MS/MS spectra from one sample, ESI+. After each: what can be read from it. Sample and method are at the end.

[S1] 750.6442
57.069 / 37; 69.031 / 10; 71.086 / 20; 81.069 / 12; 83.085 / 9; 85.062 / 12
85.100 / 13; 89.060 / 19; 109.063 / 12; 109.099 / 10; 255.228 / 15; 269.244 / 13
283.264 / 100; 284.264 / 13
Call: Small ions: 89.060 C4H9O2+, 85.100 C6H13+, 83.085 C6H11+, 81.069 C6H9+, 71.086 C5H11+, 57.069 C4H9+. Possible markers: 89.060 (polyethylene glycol unit). No formula scored well. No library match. Observed at 754 s.

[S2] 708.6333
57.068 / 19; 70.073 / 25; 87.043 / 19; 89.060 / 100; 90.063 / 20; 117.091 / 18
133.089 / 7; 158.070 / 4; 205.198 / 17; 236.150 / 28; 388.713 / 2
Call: Small ions: 117.091 C6H13O2+, 89.060 C4H9O2+. Possible markers: 89.060 (polyethylene glycol unit). No formula scored well. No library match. Observed at 754 s.

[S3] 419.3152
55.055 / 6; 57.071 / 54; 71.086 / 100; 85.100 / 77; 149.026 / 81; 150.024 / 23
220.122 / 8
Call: Ion C26H43O4+, likely [M+H]+ of C26H42O4; structure open. Class: Benzene and substituted derivatives. This scan alone may not settle the call. (p = 0.77). Observed at 755 s.
Possible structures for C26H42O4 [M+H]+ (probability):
- 0.08 Octyl decyl phthalate, CCCCCCCCCCOC(=O)c1ccccc1C(=O)OCCCCCCCC
- 0.07 Diisononyl phthalate, CC(C)CCCCCCOC(=O)c1ccccc1C(=O)OCCCCCCC(C)C
- 0.03 1-O-heptyl 2-O-undecyl benzene-1,2-dicarboxylate, CCCCCCCCCCCOC(=O)c1ccccc1C(=O)OCCCCCCC
- 0.03 Dinonyl phthalate, CCCCCCCCCOC(=O)c1ccccc1C(=O)OCCCCCCCCC
- 0.79 not listed
Peaks:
- 85.100 = C6H13+
- 71.086 = C5H11+

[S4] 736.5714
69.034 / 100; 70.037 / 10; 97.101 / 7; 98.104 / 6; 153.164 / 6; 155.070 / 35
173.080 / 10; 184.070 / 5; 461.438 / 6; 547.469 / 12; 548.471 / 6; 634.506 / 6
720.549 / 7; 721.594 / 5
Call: Tentative composition C43H78NO8+. (p = 0.65). Observed at 756 s.
Peaks:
- 634.506 = C38H68NO6+
- 547.469 = C35H63O4+
- 173.080 = C8H13O4+
- 155.070 = C8H11O3+
- 153.164 = C11H21+
- 97.101 = C7H13+
- 69.034 = C4H5O+

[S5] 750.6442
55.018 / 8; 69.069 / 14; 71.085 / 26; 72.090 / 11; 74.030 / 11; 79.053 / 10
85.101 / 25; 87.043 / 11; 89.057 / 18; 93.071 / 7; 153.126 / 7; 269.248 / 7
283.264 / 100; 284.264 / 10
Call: Small ions: 85.101 C6H13+, 79.053 C6H7+, 71.085 C5H11+, 69.069 C5H9+, 55.018 C3H3O+. No formula scored well. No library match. Observed at 757 s.

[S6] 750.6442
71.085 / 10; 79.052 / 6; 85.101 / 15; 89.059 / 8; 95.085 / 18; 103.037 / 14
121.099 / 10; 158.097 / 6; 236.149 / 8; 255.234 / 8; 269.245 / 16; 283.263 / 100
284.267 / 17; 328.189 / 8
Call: Small ions: 158.097 C11H12N+, 89.059 C4H9O2+, 85.101 C6H13+, 71.085 C5H11+. No formula scored well. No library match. Observed at 757 s.

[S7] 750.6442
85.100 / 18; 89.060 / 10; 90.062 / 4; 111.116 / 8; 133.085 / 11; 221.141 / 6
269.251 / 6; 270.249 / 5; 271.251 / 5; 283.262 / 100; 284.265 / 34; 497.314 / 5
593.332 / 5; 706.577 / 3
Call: Small ions: 111.116 C8H15+, 89.060 C4H9O2+, 85.100 C6H13+. No formula scored well. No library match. Observed at 754 s.

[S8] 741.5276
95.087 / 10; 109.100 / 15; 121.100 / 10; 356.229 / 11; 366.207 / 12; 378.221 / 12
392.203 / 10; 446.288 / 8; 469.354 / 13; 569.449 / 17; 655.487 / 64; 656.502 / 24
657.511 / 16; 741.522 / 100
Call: Small ions: 121.100 C9H13+. No formula scored well. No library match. Observed at 756 s.

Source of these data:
Species: Tunicata
Instrument: 6545 Q-TOF LC/MS
Preparation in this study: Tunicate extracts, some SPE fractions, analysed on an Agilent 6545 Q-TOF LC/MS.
Material: tunicate
Method: Agilent 6545 Q-TOF LC/MS
Title: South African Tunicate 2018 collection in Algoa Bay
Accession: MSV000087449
